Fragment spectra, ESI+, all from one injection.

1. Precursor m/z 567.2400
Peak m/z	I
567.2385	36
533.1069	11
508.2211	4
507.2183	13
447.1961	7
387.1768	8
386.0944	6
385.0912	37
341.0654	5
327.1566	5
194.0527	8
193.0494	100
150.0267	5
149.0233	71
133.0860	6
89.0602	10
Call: Likely formula C26H40O12 ([M+Na]+, ion C26H40NaO12+). Another ion of the same compound would help confirm this. Observed at 4.7 min.
Assigned peaks: 567.2385: C26H40NaO12+ (precursor) | 387.1768: C20H28NaO6+ | 327.1566: C18H24NaO4+ | 193.0494: C10H9O4+ | 149.0233: C8H5O3+ | 89.0602: C4H9O2+

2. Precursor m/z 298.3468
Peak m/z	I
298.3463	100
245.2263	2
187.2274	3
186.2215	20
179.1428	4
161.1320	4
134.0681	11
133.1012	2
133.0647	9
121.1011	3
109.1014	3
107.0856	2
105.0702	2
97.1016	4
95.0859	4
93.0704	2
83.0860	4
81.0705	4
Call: Best ion formula, uncertain: C20H44N+. Observed at 4.7 min.

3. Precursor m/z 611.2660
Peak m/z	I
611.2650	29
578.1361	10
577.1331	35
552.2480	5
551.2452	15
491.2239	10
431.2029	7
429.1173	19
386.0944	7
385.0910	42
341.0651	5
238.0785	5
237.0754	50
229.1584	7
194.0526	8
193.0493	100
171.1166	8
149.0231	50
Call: Likely formula C28H44O13 ([M+Na]+, ion C28H44NaO13+). Another ion of the same compound would help confirm this. Observed at 4.7 min.
Assigned peaks: 611.2650: C28H44NaO13+ (precursor) | 551.2452: C26H40NaO11+ (C2H4O2 lost) | 491.2239: C24H36NaO9+ | 431.2029: C22H32NaO7+ | 237.0754: C12H13O5+ | 229.1584: C16H21O+ | 193.0493: C10H9O4+ | 171.1166: C13H15+ | 149.0231: C8H5O3+

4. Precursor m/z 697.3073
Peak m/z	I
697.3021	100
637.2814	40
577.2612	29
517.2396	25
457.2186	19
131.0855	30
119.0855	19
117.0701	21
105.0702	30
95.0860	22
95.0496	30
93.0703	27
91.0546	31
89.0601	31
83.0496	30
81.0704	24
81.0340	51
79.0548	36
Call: Low-mass fragments fit 131.0855 C10H11+, 119.0855 C9H11+, 117.0701 C9H9+, 105.0702 C8H9+, 95.0860 C7H11+, 95.0496 C6H7O+, 93.0703 C7H9+, 91.0546 C7H7+, 89.0601 C4H9O2+, 83.0496 C5H7O+, 81.0704 C6H9+, 81.0340 C5H5O+, 79.0548 C6H7+. Often a marker: 91.0546 (benzyl or tropylium), 89.0601 (polyethylene glycol unit); isomers are possible. Observed at 4.7 min.

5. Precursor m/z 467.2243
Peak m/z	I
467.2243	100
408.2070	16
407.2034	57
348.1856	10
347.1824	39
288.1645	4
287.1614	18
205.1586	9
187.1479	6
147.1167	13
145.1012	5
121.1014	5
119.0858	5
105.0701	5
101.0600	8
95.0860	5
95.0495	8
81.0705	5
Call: Likely formula C22H36O9 ([M+Na]+, ion C22H36NaO9+). Observed at 4.8 min.
Assigned peaks: 467.2243: C22H36NaO9+ (precursor) | 407.2034: C20H32NaO7+ (C2H4O2 lost) | 347.1824: C18H28NaO5+ | 287.1614: C16H24NaO3+ | 205.1586: C14H21O+ | 187.1479: C14H19+ | 147.1167: C11H15+ | 145.1012: C11H13+ | 121.1014: C9H13+ | 119.0858: C9H11+ | 105.0701: C8H9+ | 101.0600: C5H9O2+ | 95.0860: C7H11+ | 95.0495: C6H7O+ | 81.0705: C6H9+

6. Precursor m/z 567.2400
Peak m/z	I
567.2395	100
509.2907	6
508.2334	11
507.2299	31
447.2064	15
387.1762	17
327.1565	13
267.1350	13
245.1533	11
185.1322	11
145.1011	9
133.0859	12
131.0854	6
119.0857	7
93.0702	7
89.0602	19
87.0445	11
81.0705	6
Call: Likely formula C26H40O12 ([M+Na]+, ion C26H40NaO12+). Another ion of the same compound would help confirm this. Observed at 4.8 min.
Assigned peaks: 567.2395: C26H40NaO12+ (precursor) | 327.1565: C18H24NaO4+ | 267.1350: C16H20NaO2+ | 245.1533: C16H21O2+ | 185.1322: C14H17+ | 145.1011: C11H13+ | 131.0854: C10H11+ | 119.0857: C9H11+ | 93.0702: C7H9+ | 89.0602: C4H9O2+ | 87.0445: C4H7O2+ | 81.0705: C6H9+

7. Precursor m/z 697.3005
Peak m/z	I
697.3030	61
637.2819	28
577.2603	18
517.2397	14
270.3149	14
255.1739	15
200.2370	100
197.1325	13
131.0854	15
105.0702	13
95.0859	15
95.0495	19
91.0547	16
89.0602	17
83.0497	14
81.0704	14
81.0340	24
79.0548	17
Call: Neutral losses: C2H4O2 to 637.2819, C6H12O6 to 517.2397. Low-mass fragments fit 131.0854 C10H11+, 105.0702 C8H9+, 95.0859 C7H11+, 95.0495 C6H7O+, 91.0547 C7H7+, 89.0602 C4H9O2+, 83.0497 C5H7O+, 81.0704 C6H9+, 81.0340 C5H5O+, 79.0548 C6H7+. Often a marker: 91.0547 (benzyl or tropylium), 89.0602 (polyethylene glycol unit); isomers are possible. Tentative formulas, best first: C29H49N2O17+, score 0.17. Observed at 4.9 min.

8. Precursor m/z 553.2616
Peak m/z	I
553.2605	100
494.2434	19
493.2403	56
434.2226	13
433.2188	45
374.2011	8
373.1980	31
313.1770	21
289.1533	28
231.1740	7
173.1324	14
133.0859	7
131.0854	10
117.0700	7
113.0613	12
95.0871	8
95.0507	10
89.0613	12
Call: Likely formula C26H42O11 ([M+Na]+, ion C26H42NaO11+). Observed at 4.9 min.
Assigned peaks: 553.2605: C26H42NaO11+ (precursor) | 493.2403: C24H38NaO9+ (C2H4O2 lost) | 433.2188: C22H34NaO7+ | 373.1980: C20H30NaO5+ | 313.1770: C18H26NaO3+ | 231.1740: C16H23O+ | 173.1324: C13H17+ | 131.0854: C10H11+ | 117.0700: C9H9+

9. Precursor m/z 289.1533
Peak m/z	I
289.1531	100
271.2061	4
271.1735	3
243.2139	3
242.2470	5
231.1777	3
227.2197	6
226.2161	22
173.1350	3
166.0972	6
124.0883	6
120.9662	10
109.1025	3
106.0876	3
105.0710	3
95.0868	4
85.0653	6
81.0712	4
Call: Low-mass fragments fit 166.0972 C8H12N3O+, 85.0653 C5H9O+. Observed at 4.9 min.

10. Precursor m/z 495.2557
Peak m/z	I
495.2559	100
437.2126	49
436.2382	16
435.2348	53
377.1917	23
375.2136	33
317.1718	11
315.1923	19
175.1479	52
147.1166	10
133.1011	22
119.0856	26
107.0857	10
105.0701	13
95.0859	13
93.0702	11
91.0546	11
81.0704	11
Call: Likely formula C24H40O9 ([M+Na]+, ion C24H40NaO9+). This scan alone may not settle the call. Observed at 5.0 min.
Assigned peaks: 495.2559: C24H40NaO9+ (precursor) | 435.2348: C22H36NaO7+ (C2H4O2 lost) | 375.2136: C20H32NaO5+ | 317.1718: C17H26NaO4+ | 315.1923: C18H28NaO3+ | 175.1479: C13H19+ | 147.1166: C11H15+ | 119.0856: C9H11+ | 107.0857: C8H11+ | 105.0701: C8H9+ | 95.0859: C7H11+ | 93.0702: C7H9+ | 91.0546: C7H7+ | 81.0704: C6H9+

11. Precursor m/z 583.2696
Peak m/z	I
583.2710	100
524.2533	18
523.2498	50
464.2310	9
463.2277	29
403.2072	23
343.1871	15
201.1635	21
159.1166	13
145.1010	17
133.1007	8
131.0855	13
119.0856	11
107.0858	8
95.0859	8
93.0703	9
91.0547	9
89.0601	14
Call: Best ion formula, uncertain: C27H44NaO12+. Observed at 5.0 min.
Assigned peaks: 583.2710: C27H44NaO12+ (precursor) | 523.2498: C25H40NaO10+ (C2H4O2 lost) | 343.1871: C19H28NaO4+ | 201.1635: C15H21+ | 159.1166: C12H15+ | 145.1010: C11H13+ | 131.0855: C10H11+ | 119.0856: C9H11+ | 107.0858: C8H11+ | 95.0859: C7H11+ | 93.0703: C7H9+ | 91.0547: C7H7+ | 89.0601: C4H9O2+

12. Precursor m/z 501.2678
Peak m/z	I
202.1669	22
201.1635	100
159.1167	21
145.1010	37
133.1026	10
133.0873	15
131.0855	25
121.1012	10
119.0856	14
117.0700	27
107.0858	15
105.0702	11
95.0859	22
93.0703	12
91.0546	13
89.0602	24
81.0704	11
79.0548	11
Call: Likely formula C25H40O10 ([M+H]+, ion C25H41O10+). Observed at 5.1 min.
Assigned peaks: 201.1635: C15H21+ | 159.1167: C12H15+ | 145.1010: C11H13+ | 131.0855: C10H11+ | 121.1012: C9H13+ | 119.0856: C9H11+ | 117.0700: C9H9+ | 107.0858: C8H11+ | 105.0702: C8H9+ | 95.0859: C7H11+ | 93.0703: C7H9+ | 91.0546: C7H7+ | 89.0602: C4H9O2+ | 81.0704: C6H9+ | 79.0548: C6H7+

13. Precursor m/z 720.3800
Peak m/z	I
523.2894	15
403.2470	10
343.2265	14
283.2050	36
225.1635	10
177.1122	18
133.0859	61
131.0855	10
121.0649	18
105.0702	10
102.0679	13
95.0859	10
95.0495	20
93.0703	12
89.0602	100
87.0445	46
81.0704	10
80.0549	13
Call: Tentative formulas, best first: C34H58NO15+, score 0.66. Top candidate: [M+NH4]+ of C34H54O15. If C34H58NO15+: fragments: 523.2894 C28H43O9+, 403.2470 C24H35O5+, 343.2265 C22H31O3+, 283.2050 C20H27O+, 225.1635 C17H21+, 131.0855 C10H11+, 121.0649 C8H9O+, 105.0702 C8H9+, 95.0859 C7H11+, 95.0495 C6H7O+, 93.0703 C7H9+, 89.0602 C4H9O2+, 87.0445 C4H7O2+, 81.0704 C6H9+. Observed at 5.1 min.

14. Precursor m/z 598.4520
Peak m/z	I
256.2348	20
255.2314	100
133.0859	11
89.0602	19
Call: [M+NH4]+ of C30H60O10; a weak lead is CCCCCCCCCCCCCC(=O)OCCOCCOCCOCCOCCOCCOCCOCCO or something close to it. Likely class: Fatty Acyls. Observed at 5.6 min.
Assigned peaks: 255.2314: C16H31O2+ | 89.0602: C4H9O2+
Ranked candidates for C30H60O10 [M+NH4]+: 0.66 CCCCCCCCCCCCCC(=O)OCCOCCOCCOCCOCCOCCOCCOCCO | 0.34 something else

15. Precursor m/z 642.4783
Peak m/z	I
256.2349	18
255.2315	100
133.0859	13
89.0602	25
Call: [M+NH4]+ of C32H64O11; a weak lead is CCCCCCCCCCCCCC(=O)OCCOCCOCCOCCOCCOCCOCCOCCOCCO or something close to it. Likely class: Fatty Acyls. Observed at 5.6 min.
Assigned peaks: 255.2315: C16H31O2+ | 89.0602: C4H9O2+
Ranked candidates for C32H64O11 [M+NH4]+: 0.69 CCCCCCCCCCCCCC(=O)OCCOCCOCCOCCOCCOCCOCCOCCOCCO | 0.31 something else

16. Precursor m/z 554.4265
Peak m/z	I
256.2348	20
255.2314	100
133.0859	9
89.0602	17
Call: Likely CCCCCCCCCCCCCC(=O)OCCOCCOCCOCCOCCOCCOCCO or a close isomer (C28H56O9, [M+NH4]+). Likely class: Fatty Acyls. Observed at 5.6 min.
Assigned peaks: 255.2314: C16H31O2+ | 89.0602: C4H9O2+
Ranked candidates for C28H56O9 [M+NH4]+: 0.74 CCCCCCCCCCCCCC(=O)OCCOCCOCCOCCOCCOCCOCCO | 0.26 something else

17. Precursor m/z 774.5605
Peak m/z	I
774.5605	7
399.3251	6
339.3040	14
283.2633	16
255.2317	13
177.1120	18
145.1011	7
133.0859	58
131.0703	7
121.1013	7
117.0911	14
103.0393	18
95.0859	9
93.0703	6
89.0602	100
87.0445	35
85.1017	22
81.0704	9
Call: Likely formula C38H76O14 ([M+NH4]+, ion C38H80NO14+). Observed at 5.7 min.
Assigned peaks: 774.5605: C38H80NO14+ (precursor) | 399.3251: C27H43O2+ | 339.3040: C25H39+ | 283.2633: C18H35O2+ | 255.2317: C16H31O2+ | 145.1011: C11H13+ | 131.0703: C6H11O3+ | 121.1013: C9H13+ | 117.0911: C6H13O2+ | 103.0393: C4H7O3+ | 95.0859: C7H11+ | 93.0703: C7H9+ | 89.0602: C4H9O2+ | 87.0445: C4H7O2+ | 85.1017: C6H13+ | 81.0704: C6H9+
Ranked candidates for C38H76O14 [M+NH4]+: 0.16 CCCCCCCCCCCCCCOCCOCCOCCOCCOCCOCCOCCOCCOCCOCCOCCOCC(=O)O | 0.05 CCCCCCCCCCCCOCCOCCOCCOCCOCCOCCOCCOCCOCCOCCOCCOCCC(=O)OC | 0.03 CCCCCCCCCCCCCCOC(=O)COCCOCCOCCOCCOCCOCCOCCOCCOCCOCCOCCO (in silico) | 0.76 something else

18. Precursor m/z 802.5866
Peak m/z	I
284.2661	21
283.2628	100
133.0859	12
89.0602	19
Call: Likely CCCCCCCCCCCCCCCC(=O)OCCOCCOCCOCCOCCOCCOCCOCCOCCOCCOCCOCCO or a close isomer (C40H80O14, [M+NH4]+). Likely class: Fatty Acyls. Observed at 5.7 min.
Assigned peaks: 283.2628: C18H35O2+ | 89.0602: C4H9O2+
Ranked candidates for C40H80O14 [M+NH4]+: 0.72 CCCCCCCCCCCCCCCC(=O)OCCOCCOCCOCCOCCOCCOCCOCCOCCOCCOCCOCCO | 0.28 something else

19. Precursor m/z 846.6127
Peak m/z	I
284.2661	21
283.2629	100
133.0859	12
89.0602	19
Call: Likely CCCCCCCCCCCCCCCC(=O)OCCOCCOCCOCCOCCOCCOCCOCCOCCOCCOCCOCCOCCO or a close isomer (C42H84O15, [M+NH4]+). Likely class: Fatty Acyls. Observed at 5.7 min.
Assigned peaks: 283.2629: C18H35O2+ | 89.0602: C4H9O2+
Ranked candidates for C42H84O15 [M+NH4]+: 0.74 CCCCCCCCCCCCCCCC(=O)OCCOCCOCCOCCOCCOCCOCCOCCOCCOCCOCCOCCOCCO | 0.26 something else

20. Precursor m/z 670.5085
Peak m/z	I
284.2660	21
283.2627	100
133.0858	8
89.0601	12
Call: Likely CCCCCCCCCCCCCCCC(=O)OCCOCCOCCOCCOCCOCCOCCOCCOCCO or a close isomer (C34H68O11, [M+NH4]+). Likely class: Fatty Acyls. Observed at 5.8 min.
Assigned peaks: 283.2627: C18H35O2+ | 89.0601: C4H9O2+
Ranked candidates for C34H68O11 [M+NH4]+: 0.71 CCCCCCCCCCCCCCCC(=O)OCCOCCOCCOCCOCCOCCOCCOCCOCCO | 0.29 something else

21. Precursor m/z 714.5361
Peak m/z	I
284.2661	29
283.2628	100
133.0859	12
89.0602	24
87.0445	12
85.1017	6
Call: Likely CCCCCCCCCCCCCCCC(=O)OCCOCCOCCOCCOCCOCCOCCOCCOCCOCCO or a close isomer (C36H72O12, [M+NH4]+). Likely class: Fatty Acyls. Observed at 5.8 min.
Assigned peaks: 283.2628: C18H35O2+ | 89.0602: C4H9O2+ | 87.0445: C4H7O2+ | 85.1017: C6H13+
Ranked candidates for C36H72O12 [M+NH4]+: 0.73 CCCCCCCCCCCCCCCC(=O)OCCOCCOCCOCCOCCOCCOCCOCCOCCOCCO | 0.27 something else

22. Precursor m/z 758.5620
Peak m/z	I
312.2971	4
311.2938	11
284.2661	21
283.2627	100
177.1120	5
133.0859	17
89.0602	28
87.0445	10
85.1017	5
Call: Likely CCCCCCCCCCCCCCCC(=O)OCCOCCOCCOCCOCCOCCOCCOCCOCCOCCOCCO or a close isomer (C38H76O13, [M+NH4]+). Likely class: Fatty Acyls. Observed at 5.9 min.
Assigned peaks: 311.2938: C20H39O2+ | 283.2627: C18H35O2+ | 89.0602: C4H9O2+ | 87.0445: C4H7O2+ | 85.1017: C6H13+
Ranked candidates for C38H76O13 [M+NH4]+: 0.70 CCCCCCCCCCCCCCCC(=O)OCCOCCOCCOCCOCCOCCOCCOCCOCCOCCOCCO | 0.30 something else

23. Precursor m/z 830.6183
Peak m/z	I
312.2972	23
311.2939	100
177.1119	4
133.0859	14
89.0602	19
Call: Likely CCCCCCCCCCCCCCCCCC(=O)OCCOCCOCCOCCOCCOCCOCCOCCOCCOCCOCCOCCO or a close isomer (C42H84O14, [M+NH4]+). Likely class: Fatty Acyls. Observed at 5.9 min.
Assigned peaks: 311.2939: C20H39O2+ | 89.0602: C4H9O2+
Ranked candidates for C42H84O14 [M+NH4]+: 0.73 CCCCCCCCCCCCCCCCCC(=O)OCCOCCOCCOCCOCCOCCOCCOCCOCCOCCOCCOCCO | 0.27 something else

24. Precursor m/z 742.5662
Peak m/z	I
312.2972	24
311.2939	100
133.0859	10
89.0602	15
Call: [M+NH4]+ of C38H76O12; a weak lead is CCCCCCCCCCCCCCCCCC(=O)OCCOCCOCCOCCOCCOCCOCCOCCOCCOCCO or something close to it. Likely class: Fatty Acyls. Observed at 6.0 min.
Assigned peaks: 311.2939: C20H39O2+ | 89.0602: C4H9O2+
Ranked candidates for C38H76O12 [M+NH4]+: 0.69 CCCCCCCCCCCCCCCCCC(=O)OCCOCCOCCOCCOCCOCCOCCOCCOCCOCCO | 0.31 something else

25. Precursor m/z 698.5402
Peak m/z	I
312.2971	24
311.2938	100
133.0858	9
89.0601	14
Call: Likely CCCCCCCCCCCCCCCCCC(=O)OCCOCCOCCOCCOCCOCCOCCOCCOCCO or a close isomer (C36H72O11, [M+NH4]+). Likely class: Fatty Acyls. Observed at 6.0 min.
Assigned peaks: 311.2938: C20H39O2+ | 89.0601: C4H9O2+
Ranked candidates for C36H72O11 [M+NH4]+: 0.74 CCCCCCCCCCCCCCCCCC(=O)OCCOCCOCCOCCOCCOCCOCCOCCOCCO | 0.26 something else

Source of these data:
Source: Homo sapiens
Acquired on: Q Exactive
Preparation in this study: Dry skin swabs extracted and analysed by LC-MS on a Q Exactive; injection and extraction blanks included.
Material: skin swab, left hip (dry swab)
Time: 0 days since placement
Clinical group: pre rupture
Dataset: Swabs from Forensics Body Decomposition Project
Accession: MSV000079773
